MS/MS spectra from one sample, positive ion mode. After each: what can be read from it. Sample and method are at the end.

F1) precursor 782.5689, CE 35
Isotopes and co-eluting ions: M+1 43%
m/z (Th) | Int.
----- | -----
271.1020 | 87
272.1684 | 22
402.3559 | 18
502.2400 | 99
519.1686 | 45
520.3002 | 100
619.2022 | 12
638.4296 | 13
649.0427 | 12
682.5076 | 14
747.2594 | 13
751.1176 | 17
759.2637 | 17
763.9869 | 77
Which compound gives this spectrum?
Ion formula probably C44H81NO8P+. Some main peaks are unassigned, so the spectrum may be mixed. It comes off at 60.7 min.

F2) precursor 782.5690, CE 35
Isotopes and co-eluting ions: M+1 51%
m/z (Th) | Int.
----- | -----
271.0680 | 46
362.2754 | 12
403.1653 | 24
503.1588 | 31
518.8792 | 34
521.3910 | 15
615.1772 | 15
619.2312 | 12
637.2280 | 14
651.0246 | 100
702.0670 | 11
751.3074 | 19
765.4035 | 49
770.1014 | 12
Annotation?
Ion formula probably C44H81NO8P+. Some main peaks are unassigned, so the spectrum may be mixed. It comes off at 62.2 min.

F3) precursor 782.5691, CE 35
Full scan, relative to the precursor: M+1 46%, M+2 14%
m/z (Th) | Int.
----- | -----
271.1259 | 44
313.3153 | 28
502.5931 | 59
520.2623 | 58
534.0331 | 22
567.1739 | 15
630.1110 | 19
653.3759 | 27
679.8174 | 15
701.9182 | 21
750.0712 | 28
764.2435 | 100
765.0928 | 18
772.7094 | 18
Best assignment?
Ion formula probably C44H81NO8P+. Some main peaks are unassigned, so the spectrum may be mixed. It comes off at 61.1 min.

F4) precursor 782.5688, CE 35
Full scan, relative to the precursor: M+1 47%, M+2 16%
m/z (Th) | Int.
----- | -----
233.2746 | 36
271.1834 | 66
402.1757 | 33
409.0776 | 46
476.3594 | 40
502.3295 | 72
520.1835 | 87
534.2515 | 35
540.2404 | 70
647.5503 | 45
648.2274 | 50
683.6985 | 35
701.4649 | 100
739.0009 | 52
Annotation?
Ion formula probably C44H81NO8P+. Some main peaks are unassigned, so the spectrum may be mixed. It comes off at 61.0 min.

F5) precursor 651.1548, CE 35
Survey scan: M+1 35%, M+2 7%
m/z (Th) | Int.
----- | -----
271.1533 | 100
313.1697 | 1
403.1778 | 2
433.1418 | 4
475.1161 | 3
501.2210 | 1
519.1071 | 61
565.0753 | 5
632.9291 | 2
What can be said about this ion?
The ion is C29H31O17+. This scan alone may not settle the call. (p = 0.98). It comes off at 60.9 min.
Peaks: 271.1533 = C14H23O5+

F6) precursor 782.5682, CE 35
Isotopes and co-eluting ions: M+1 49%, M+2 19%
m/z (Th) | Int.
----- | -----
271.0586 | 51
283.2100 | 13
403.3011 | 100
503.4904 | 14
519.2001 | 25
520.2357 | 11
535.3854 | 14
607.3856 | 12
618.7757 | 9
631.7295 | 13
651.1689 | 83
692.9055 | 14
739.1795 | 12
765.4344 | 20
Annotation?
Ion formula probably C44H81NO8P+. Some main peaks are unassigned, so the spectrum may be mixed. It comes off at 60.5 min.

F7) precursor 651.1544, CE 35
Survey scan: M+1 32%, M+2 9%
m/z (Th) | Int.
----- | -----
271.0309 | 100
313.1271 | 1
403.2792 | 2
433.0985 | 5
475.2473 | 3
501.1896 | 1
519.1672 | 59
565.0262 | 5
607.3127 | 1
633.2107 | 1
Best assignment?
The ion is C29H31O17+. This scan alone may not settle the call. It comes off at 60.9 min.

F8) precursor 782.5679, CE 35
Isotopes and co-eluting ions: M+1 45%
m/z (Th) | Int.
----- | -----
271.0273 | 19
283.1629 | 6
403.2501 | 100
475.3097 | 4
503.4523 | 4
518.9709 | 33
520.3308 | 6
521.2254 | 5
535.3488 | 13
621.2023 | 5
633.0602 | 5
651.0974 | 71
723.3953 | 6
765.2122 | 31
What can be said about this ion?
Ion formula probably C44H81NO8P+. This scan alone may not settle the call. Some main peaks are unassigned, so the spectrum may be mixed. It comes off at 60.6 min.

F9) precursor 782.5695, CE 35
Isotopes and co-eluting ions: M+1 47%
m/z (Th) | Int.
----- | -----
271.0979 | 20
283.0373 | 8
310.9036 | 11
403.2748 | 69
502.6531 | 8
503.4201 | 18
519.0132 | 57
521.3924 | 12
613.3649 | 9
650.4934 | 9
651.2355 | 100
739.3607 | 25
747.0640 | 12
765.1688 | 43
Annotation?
Ion formula probably C44H81NO8P+. Some main peaks are unassigned, so the spectrum may be mixed. It comes off at 61.2 min.

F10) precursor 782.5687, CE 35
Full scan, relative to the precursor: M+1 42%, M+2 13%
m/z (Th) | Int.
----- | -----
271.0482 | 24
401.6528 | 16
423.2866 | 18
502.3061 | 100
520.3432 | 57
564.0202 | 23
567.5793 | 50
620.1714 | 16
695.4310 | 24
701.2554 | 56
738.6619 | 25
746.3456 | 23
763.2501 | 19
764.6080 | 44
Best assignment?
Probably PC 36:4, C44H80NO8P, as [M+H]+. Some main peaks are unassigned, so the spectrum may be mixed. It comes off at 62.0 min.

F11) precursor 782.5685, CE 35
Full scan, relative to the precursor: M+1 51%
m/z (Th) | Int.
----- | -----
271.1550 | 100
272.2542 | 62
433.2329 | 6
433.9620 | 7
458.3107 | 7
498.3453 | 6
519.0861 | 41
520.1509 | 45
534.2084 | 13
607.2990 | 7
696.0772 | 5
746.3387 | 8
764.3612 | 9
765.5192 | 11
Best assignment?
Ion formula probably C44H81NO8P+. Some main peaks are unassigned, so the spectrum may be mixed. It comes off at 60.1 min.

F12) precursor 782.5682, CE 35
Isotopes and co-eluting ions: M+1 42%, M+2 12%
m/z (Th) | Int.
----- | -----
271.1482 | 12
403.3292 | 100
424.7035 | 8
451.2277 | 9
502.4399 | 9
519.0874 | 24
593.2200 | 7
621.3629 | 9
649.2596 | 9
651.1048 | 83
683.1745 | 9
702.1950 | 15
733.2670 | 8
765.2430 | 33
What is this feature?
Tentatively the lipid PC 36:4 (C44H80NO8P, [M+H]+). Some main peaks are unassigned, so the spectrum may be mixed. It comes off at 61.2 min.

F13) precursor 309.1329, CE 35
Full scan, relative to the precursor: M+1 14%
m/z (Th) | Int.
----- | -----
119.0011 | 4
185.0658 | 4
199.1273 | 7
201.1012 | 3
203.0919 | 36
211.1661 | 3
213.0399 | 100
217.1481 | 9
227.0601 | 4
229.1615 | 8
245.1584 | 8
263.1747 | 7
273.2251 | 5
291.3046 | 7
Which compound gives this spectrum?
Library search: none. Tentative formulas, best first: C16H21O6+ (score 0.42, explains 33%). It comes off at 60.0 min.

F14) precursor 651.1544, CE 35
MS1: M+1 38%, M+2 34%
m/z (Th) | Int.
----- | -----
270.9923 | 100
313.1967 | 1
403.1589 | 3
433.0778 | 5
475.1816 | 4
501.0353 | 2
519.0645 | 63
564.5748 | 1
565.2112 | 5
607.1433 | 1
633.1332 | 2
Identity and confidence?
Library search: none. Tentative formulas, best first: C23H32N4O16P+ (score 0.12, explains 85%). It comes off at 61.4 min.

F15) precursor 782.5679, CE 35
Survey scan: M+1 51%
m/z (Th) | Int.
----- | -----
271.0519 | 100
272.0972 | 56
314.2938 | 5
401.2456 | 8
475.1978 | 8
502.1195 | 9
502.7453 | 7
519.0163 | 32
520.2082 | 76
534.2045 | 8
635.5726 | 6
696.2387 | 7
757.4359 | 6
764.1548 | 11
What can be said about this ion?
Ion formula probably C44H81NO8P+. This scan alone may not settle the call. (p = 0.72). It comes off at 60.1 min.
Peaks: 271.0519 = C15H12O3P+ | 401.2456 = C21H38O5P+

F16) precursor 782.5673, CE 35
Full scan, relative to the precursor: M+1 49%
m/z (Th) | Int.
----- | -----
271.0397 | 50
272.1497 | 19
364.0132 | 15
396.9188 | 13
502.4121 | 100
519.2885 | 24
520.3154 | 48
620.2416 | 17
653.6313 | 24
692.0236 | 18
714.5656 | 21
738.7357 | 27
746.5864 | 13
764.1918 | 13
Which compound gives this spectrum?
Ion formula probably C44H81NO8P+. This scan alone may not settle the call. It comes off at 60.5 min.

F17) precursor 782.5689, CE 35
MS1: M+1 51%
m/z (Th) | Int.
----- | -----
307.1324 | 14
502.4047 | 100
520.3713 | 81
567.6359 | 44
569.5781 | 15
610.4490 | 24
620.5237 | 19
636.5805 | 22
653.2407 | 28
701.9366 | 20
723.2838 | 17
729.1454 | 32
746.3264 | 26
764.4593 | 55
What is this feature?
Ion formula probably C44H81NO8P+. It comes off at 62.0 min.

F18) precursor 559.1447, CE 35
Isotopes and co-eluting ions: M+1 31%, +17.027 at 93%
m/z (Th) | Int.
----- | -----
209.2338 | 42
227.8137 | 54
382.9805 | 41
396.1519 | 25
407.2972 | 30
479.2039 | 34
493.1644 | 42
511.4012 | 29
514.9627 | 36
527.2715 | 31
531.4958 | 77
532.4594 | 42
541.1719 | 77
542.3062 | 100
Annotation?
Ion formula probably C27H27O13+. Some main peaks are unassigned, so the spectrum may be mixed. It comes off at 59.8 min.

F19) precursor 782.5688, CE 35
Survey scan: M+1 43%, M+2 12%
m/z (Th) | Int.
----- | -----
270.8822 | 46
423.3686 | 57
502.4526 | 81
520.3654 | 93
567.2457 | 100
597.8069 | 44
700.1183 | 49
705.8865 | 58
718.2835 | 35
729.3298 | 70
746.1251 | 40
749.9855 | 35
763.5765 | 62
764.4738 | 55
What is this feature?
Ion formula probably C44H81NO8P+. Some main peaks are unassigned, so the spectrum may be mixed. It comes off at 61.9 min.

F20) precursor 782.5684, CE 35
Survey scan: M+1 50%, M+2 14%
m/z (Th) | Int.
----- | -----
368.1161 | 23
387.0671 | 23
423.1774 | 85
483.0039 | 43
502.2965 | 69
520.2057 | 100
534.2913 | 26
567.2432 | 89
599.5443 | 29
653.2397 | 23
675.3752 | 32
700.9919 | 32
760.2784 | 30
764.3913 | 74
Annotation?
Ion formula probably C44H81NO8P+. Some main peaks are unassigned, so the spectrum may be mixed. It comes off at 61.5 min.

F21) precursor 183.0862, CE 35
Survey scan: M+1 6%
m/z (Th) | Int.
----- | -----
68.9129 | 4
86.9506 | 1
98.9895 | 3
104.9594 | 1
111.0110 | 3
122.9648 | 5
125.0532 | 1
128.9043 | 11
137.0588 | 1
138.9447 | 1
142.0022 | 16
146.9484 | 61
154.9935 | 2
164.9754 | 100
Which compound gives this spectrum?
Ion formula probably C6H15O6+. Some main peaks are unassigned, so the spectrum may be mixed. It comes off at 60.2 min.

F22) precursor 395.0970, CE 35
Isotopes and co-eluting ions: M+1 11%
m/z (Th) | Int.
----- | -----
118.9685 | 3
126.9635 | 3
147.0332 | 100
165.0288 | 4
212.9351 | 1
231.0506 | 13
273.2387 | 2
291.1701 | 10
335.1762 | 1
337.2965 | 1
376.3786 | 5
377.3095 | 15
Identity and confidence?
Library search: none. Tentative formulas, best first: C10H25N2O10P2+ (score 0.10, explains 56%). It comes off at 60.3 min.

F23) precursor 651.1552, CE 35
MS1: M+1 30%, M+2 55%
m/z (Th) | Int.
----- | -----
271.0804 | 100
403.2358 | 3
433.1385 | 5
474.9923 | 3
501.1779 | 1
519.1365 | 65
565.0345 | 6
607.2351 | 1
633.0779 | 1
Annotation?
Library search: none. Tentative formulas, best first: C21H37N2O17P2+ (score 0.09, explains 84%). It comes off at 61.3 min.

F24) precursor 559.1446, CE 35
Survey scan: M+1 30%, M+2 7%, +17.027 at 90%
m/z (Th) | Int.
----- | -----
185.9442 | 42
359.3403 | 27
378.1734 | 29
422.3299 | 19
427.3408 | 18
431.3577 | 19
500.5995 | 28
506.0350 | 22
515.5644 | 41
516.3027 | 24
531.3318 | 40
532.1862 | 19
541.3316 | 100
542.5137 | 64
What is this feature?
Ion formula probably C27H27O13+. Some main peaks are unassigned, so the spectrum may be mixed. It comes off at 59.8 min.

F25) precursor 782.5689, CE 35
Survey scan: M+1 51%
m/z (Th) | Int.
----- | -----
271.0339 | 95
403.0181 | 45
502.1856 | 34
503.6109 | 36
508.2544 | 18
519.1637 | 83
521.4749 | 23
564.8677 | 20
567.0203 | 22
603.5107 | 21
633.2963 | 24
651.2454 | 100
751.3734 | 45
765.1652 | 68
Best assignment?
Ion formula probably C44H81NO8P+. Some main peaks are unassigned, so the spectrum may be mixed. It comes off at 62.1 min.

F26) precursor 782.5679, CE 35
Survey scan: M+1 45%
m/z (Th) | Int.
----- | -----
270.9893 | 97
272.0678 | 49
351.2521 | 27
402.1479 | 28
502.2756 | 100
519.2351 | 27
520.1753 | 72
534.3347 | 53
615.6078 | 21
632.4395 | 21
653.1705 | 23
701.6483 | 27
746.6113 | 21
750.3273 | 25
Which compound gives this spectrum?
Ion formula probably C44H81NO8P+. This scan alone may not settle the call. Some main peaks are unassigned, so the spectrum may be mixed. It comes off at 60.6 min.

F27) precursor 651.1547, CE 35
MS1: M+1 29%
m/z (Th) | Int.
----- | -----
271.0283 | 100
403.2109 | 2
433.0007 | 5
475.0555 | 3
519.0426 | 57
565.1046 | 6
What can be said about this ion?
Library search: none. Tentative formulas, best first: C23H32N4O16P+ (score 0.17, explains 100%). It comes off at 61.9 min.

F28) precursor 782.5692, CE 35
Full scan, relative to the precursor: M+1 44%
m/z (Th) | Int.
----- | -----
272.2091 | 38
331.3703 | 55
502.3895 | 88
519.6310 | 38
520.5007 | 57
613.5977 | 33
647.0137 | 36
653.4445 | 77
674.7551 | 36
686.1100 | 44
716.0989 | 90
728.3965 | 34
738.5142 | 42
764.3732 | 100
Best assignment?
Ion formula probably C44H81NO8P+. Some main peaks are unassigned, so the spectrum may be mixed. It comes off at 61.1 min.

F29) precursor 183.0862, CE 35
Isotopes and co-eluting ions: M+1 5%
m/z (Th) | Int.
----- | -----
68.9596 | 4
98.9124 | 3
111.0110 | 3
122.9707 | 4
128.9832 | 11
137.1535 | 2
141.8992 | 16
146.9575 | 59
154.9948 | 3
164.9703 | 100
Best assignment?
Ion formula probably C6H15O6+. This scan alone may not settle the call. Some main peaks are unassigned, so the spectrum may be mixed. It comes off at 60.1 min.

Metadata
Listed for the study as a whole: Petroselinum crispum, blank sample
Acquired on: LTQ-FT (Thermo Fisher Scientific)
Sample: cultivar: Paramount; organism: Petroselinum crispum; tissue: shoot
Data set: LC-MS analysis of parsley
